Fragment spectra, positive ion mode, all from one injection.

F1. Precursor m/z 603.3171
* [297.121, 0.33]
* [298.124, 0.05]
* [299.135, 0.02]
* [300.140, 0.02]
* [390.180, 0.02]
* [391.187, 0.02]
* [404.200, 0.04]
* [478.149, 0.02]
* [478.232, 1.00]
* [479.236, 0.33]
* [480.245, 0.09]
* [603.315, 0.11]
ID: C34H43N4O6+; most likely C34H42N4O6 as [M+H]+. No structure assigned. Class: Tetrapyrroles and derivatives. Observed at 5.0 min.
Candidates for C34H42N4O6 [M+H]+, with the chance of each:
C=CC1=C(C)C(Cc2[nH]c(C=C3N=C(CC4NC(=O)C(C)C4=CC)C(C)=C3CCC(=O)O)c(CCC(=O)OC)c2C)NC1=O: 16%
not listed: 84%
Peak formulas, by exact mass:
297.121 C17H17N2O3+
480.245 C27H34N3O5+
603.315 C34H43N4O6+ precursor

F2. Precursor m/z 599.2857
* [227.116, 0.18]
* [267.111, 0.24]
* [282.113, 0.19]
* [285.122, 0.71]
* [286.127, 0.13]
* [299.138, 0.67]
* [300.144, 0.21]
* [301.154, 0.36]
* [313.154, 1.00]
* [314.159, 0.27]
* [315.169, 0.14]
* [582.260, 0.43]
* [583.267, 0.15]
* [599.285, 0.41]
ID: [M+H]+ of C34H38N4O6; a weak lead is C=CC1=C(C)C(=Cc2[nH]c(Cc3[nH]c(C=C4NC(=O)C(C)=C4C=C)c(C)c3CCC(=O)O)c(CCC(=O)OC)c2C)NC1=O or something close to it. Class: Tetrapyrroles and derivatives. Observed at 5.1 min.
Candidates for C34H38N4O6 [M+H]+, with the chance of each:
C=CC1=C(C)C(=Cc2[nH]c(Cc3[nH]c(C=C4NC(=O)C(C)=C4C=C)c(C)c3CCC(=O)O)c(CCC(=O)OC)c2C)NC1=O: 10%
C=CC1=C(C)C(=O)NC1=Cc1[nH]c(Cc2[nH]c(C=C3NC(=O)C(C)=C3C=C)c(C)c2CCC(=O)OC)c(CCC(=O)O)c1C: 4%
not listed: 86%
Peak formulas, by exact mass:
227.116 C14H15N2O+
267.111 C16H15N2O2+
282.113 C17H16NO3+
285.122 C16H17N2O3+
299.138 C17H19N2O3+
301.154 C17H21N2O3+
313.154 C18H21N2O3+
315.169 C18H23N2O3+
582.260 C34H36N3O6+ (NH3 lost)
583.267 C34H37N3O6+•
599.285 C34H39N4O6+ precursor

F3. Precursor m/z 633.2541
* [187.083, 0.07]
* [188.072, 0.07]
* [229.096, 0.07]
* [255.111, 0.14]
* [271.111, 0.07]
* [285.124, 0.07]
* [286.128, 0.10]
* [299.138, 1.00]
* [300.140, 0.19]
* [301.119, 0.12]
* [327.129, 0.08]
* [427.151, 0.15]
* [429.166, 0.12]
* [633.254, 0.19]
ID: Best ion formula, uncertain: C33H37N4O9+. Observed at 5.1 min.
Peak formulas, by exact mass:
229.096 C13H13N2O2+
255.111 C15H15N2O2+
285.124 C16H17N2O3+
286.128 C13H20NO6+
299.138 C17H19N2O3+
327.129 C13H19N4O6+
633.254 C33H37N4O9+ precursor

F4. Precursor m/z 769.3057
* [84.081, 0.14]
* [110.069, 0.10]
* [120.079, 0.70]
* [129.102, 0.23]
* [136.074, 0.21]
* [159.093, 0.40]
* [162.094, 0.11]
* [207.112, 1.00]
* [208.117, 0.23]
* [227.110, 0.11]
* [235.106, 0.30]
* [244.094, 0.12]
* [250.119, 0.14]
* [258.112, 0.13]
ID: Low-mass fragments fit 84.081 C5H10N+. No formula scored well. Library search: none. Observed at 5.2 min.

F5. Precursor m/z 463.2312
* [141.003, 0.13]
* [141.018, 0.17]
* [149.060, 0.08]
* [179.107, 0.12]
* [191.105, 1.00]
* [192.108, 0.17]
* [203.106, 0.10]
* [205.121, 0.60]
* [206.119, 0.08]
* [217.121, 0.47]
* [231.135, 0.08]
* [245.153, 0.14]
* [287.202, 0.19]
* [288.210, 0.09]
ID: Best ion formula, uncertain: C25H35O8+. Observed at 5.4 min.
Peak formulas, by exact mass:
141.003 C2H5O7+
141.018 C6H5O4+
179.107 C11H15O2+
191.105 C12H15O2+
203.106 C13H15O2+
205.121 C13H17O2+
217.121 C14H17O2+
231.135 C15H19O2+
245.153 C16H21O2+

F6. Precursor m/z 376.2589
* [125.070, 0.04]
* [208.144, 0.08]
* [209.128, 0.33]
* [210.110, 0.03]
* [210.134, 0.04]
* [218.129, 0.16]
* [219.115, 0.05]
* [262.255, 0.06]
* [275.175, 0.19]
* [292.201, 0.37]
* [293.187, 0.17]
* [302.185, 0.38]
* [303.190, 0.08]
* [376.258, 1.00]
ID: Likely CC(C)(C)C(=O)Nc1cc(NC(=O)C(C)(C)C)cc(NC(=O)C(C)(C)C)c1 (C21H33N3O3, [M+H]+). Class: Benzene and substituted derivatives. Observed at 5.5 min.
Candidates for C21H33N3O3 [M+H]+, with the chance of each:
CC(C)(C)C(=O)Nc1cc(NC(=O)C(C)(C)C)cc(NC(=O)C(C)(C)C)c1: 70%
not listed: 30%
Peak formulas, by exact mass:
125.070 C6H9N2O+
208.144 C11H18N3O+
209.128 C11H17N2O2+
210.134 C11H18N2O2+•
275.175 C16H23N2O2+ from *c1cc(NC(=O)C(C)(C)C)cc(NC(=O)C(C)(C)C)c1
292.201 C16H26N3O2+ from *Nc1cc(NC(=O)C(C)(C)C)cc(NC(=O)C(C)(C)C)c1
302.185 C17H24N3O2+ (C4H10O lost)
376.258 C21H34N3O3+ precursor

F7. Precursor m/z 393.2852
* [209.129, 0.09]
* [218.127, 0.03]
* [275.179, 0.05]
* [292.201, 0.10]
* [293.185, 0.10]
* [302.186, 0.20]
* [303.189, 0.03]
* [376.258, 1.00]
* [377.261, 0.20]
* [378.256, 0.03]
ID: Tentatively CC(C)(C)C(=O)Nc1cc(NC(=O)C(C)(C)C)cc(NC(=O)C(C)(C)C)c1 (C21H33N3O3, [M+NH4]+). Observed at 5.5 min.
Candidates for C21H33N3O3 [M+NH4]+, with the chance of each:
CC(C)(C)C(=O)Nc1cc(NC(=O)C(C)(C)C)cc(NC(=O)C(C)(C)C)c1: 67%
N-[3,5-bis(2-methylbutanoylamino)phenyl]-2-methylbutanamide, CCC(C)C(=O)Nc1cc(NC(=O)C(C)CC)cc(NC(=O)C(C)CC)c1: 5%
not listed: 28%
Peak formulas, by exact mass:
209.129 C11H17N2O2+
292.201 C16H26N3O2+
293.185 C16H25N2O3+
302.186 C19H26O3+•
376.258 C21H34N3O3+ (NH3 lost)

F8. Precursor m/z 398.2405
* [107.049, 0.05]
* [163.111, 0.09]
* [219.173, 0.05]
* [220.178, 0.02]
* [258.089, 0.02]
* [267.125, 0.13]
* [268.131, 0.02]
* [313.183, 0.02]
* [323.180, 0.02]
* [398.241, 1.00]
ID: Ion formula C21H33N3NaO3+; adduct and structure open. Class: Benzene and substituted derivatives. This ion alone may not settle the call. Observed at 5.5 min.
Peak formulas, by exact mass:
107.049 C7H7O+
163.111 C11H15O+
219.173 C15H23O+
268.131 C15H19NNaO2+
398.241 C21H33N3NaO3+ precursor

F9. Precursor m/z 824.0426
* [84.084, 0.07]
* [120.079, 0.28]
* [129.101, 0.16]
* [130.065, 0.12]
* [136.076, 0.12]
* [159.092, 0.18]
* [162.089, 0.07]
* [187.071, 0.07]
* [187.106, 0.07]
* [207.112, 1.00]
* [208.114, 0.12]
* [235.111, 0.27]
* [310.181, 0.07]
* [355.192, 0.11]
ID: Low-mass fragments fit 136.076 C8H10NO+, 130.065 C9H8N+. No formula scored well. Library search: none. Observed at 5.5 min.

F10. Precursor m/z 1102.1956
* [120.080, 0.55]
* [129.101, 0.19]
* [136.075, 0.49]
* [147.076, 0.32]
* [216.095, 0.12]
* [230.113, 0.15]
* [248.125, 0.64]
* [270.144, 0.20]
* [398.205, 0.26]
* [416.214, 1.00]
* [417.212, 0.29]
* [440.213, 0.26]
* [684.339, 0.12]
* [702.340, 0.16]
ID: Low-mass fragments fit 120.080 C8H10N+. Often a marker: 120.080 (phenylalanine immonium); isomers are possible. No formula scored well. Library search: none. Observed at 5.6 min.

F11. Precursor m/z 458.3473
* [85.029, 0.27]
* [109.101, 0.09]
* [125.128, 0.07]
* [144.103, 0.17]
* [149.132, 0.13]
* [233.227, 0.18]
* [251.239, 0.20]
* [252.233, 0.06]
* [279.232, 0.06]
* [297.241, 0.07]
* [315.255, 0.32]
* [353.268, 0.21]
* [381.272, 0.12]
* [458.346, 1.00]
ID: Ion formula C25H48NO6+; adduct and structure open. Observed at 5.7 min.
Peak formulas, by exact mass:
85.029 C4H5O2+
109.101 C8H13+
149.132 C11H17+
233.227 C17H29+
279.232 C18H31O2+
297.241 C18H33O3+
353.268 C21H37O4+
458.346 C25H48NO6+ precursor

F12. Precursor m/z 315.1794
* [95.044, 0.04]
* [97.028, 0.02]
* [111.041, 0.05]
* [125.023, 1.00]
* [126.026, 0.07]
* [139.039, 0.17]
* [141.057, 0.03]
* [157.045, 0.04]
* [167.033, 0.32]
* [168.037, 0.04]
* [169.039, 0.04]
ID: Best ion formula, uncertain: C16H27O6+. Observed at 5.9 min.
Peak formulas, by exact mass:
125.023 C6H5O3+
139.039 C7H7O3+
167.033 C8H7O4+

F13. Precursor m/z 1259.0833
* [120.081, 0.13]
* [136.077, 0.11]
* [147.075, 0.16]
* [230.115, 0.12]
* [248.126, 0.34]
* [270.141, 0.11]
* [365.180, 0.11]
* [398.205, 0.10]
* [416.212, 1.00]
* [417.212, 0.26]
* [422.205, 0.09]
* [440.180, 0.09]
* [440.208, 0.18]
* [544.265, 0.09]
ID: Low-mass fragments fit 147.075 C5H11N2O3+, 120.081 C8H10N+. No formula scored well. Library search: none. Observed at 5.9 min.

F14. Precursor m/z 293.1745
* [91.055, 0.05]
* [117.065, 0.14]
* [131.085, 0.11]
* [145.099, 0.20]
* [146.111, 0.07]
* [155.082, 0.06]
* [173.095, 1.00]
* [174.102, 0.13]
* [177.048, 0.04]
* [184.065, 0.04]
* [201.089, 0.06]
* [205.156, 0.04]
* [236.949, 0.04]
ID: Low-mass fragments fit 131.085 C10H11+. Tentative formulas, best first: C17H25O4+ (39% of fragment height). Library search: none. Observed at 6.0 min.

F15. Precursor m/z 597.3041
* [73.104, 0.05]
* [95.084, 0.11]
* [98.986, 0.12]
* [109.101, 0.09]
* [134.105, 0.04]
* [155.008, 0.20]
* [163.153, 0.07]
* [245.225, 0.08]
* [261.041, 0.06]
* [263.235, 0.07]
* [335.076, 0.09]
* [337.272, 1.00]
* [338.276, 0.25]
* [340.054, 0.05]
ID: A weak lead: LPI 18:2, C27H49O12P, [M+H]+. A better scan would help confirm this. Observed at 6.1 min.
Peak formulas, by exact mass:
95.084 C7H11+
109.101 C8H13+
245.225 C18H29+
263.235 C18H31O+
337.272 C21H37O3+

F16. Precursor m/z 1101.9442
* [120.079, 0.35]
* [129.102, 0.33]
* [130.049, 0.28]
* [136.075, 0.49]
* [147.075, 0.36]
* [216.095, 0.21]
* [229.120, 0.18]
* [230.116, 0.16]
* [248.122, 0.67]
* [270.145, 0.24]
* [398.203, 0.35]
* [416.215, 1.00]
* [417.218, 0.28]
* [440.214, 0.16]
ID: Low-mass fragments fit 147.075 C5H11N2O3+, 130.049 C5H8NO3+, 129.102 C6H13N2O+. No formula scored well. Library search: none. Observed at 6.1 min.

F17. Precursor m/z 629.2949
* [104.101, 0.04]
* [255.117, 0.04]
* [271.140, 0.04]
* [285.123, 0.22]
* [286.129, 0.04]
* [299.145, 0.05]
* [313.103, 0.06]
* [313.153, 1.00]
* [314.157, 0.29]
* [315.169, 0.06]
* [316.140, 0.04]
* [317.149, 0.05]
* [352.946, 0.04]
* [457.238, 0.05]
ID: Best ion formula, uncertain: C35H41N4O7+. Observed at 6.1 min.
Peak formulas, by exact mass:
271.140 C11H19N4O4+
285.123 C16H17N2O3+
313.103 C13H17N2O7+
313.153 C18H21N2O3+
315.169 C18H23N2O3+
317.149 C17H21N2O4+

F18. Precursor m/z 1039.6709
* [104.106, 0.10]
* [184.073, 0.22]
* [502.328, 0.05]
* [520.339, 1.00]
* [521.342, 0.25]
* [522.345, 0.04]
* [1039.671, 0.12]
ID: Best ion formula, uncertain: C52H101N2O14P2+. Some main peaks are unassigned, so the spectrum may be mixed. Observed at 6.3 min.

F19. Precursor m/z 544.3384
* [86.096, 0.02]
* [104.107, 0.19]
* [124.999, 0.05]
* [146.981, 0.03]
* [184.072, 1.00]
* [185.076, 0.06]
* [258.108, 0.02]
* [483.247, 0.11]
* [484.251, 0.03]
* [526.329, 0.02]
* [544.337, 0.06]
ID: Probably LPC 20:4, C28H50NO7P, as [M+H]+. Observed at 6.4 min.
Peak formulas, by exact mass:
104.107 C5H14NO+
124.999 C2H6O4P+
184.072 C5H15NO4P+
544.337 C28H51NO7P+ precursor

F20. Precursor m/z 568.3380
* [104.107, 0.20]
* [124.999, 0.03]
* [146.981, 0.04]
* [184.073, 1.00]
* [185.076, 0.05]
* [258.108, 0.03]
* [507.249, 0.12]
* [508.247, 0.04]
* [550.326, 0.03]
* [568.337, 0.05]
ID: Probably LPC 22:6, C30H50NO7P, as [M+H]+. Observed at 6.4 min.
Peak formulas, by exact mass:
104.107 C5H14NO+
184.073 C5H15NO4P+
568.337 C30H51NO7P+ precursor

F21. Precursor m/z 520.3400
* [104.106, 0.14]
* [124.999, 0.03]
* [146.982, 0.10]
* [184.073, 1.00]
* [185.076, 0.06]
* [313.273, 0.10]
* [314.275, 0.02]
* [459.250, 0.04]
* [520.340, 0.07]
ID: A weak lead: LPC 18:2, C26H50NO7P, [M+H]+. Observed at 6.5 min.
Peak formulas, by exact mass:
104.106 C5H14NO+
184.073 C5H15NO4P+
313.273 C19H37O3+
520.340 C26H51NO7P+ precursor

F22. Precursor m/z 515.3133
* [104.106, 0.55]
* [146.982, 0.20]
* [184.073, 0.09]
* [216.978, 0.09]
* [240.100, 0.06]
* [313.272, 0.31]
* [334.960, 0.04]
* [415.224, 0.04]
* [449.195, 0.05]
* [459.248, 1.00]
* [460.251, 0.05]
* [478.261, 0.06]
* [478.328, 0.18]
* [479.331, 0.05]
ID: Neutral losses: C4H8 to 459.248. Low-mass fragments fit 104.106 C5H14NO+. Often a marker: 104.106 (choline); isomers are possible. No formula scored well. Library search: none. Observed at 6.6 min.

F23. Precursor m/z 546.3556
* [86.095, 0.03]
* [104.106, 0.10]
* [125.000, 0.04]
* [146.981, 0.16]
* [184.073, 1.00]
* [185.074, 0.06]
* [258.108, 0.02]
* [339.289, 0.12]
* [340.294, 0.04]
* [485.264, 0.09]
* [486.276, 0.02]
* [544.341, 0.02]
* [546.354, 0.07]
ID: Probably LPC 20:3, C28H52NO7P, as [M+H]+. Observed at 6.6 min.
Peak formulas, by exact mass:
104.106 C5H14NO+
125.000 C2H6O4P+
184.073 C5H15NO4P+
339.289 C21H39O3+
546.354 C28H53NO7P+ precursor

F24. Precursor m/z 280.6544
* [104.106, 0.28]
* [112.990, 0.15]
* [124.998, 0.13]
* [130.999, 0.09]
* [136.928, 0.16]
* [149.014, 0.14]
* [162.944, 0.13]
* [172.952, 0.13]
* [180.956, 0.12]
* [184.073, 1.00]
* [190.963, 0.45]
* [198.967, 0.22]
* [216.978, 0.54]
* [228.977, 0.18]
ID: No formula scored well. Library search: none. Observed at 6.7 min.

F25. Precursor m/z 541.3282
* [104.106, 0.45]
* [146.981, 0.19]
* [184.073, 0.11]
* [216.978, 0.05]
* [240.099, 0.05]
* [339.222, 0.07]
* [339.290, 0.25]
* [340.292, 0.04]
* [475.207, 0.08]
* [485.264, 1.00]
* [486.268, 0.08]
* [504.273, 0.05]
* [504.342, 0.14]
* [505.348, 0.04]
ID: Neutral losses: C4H8 to 485.264. Low-mass fragments fit 104.106 C5H14NO+. Often a marker: 104.106 (choline); isomers are possible. No formula scored well. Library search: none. Observed at 6.7 min.

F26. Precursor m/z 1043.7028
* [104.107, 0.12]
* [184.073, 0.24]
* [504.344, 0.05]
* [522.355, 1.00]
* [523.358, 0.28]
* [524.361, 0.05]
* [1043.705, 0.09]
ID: Ion formula C52H105N2O14P2+; adduct and structure open. Some main peaks are unassigned, so the spectrum may be mixed. Observed at 6.7 min.

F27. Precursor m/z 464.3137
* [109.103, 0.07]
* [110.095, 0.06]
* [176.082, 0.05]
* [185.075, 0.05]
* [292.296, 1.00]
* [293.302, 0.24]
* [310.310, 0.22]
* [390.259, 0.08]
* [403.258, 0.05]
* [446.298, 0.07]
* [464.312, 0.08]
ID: Ion formula C23H47NO6P+; adduct and structure open. Observed at 6.8 min.

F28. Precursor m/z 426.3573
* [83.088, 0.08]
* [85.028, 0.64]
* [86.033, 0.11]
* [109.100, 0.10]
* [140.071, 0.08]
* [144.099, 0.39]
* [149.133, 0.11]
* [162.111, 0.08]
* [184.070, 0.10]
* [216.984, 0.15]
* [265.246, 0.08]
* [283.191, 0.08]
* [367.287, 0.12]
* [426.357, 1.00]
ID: Ion formula C25H48NO4+; adduct and structure open. Observed at 6.8 min.

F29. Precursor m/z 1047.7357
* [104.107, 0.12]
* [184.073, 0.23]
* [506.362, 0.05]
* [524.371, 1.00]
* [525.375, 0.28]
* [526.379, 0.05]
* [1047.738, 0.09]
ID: Ion formula C52H109N2O14P2+; adduct and structure open. Some main peaks are unassigned, so the spectrum may be mixed. Observed at 7.3 min.

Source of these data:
Sample origin: Homo sapiens
Instrument: maXis
Sample metadata: material: plasma
Dataset: S aureus infection biomarkers
Keywords: GNPS, Metabolomics, plasma, human
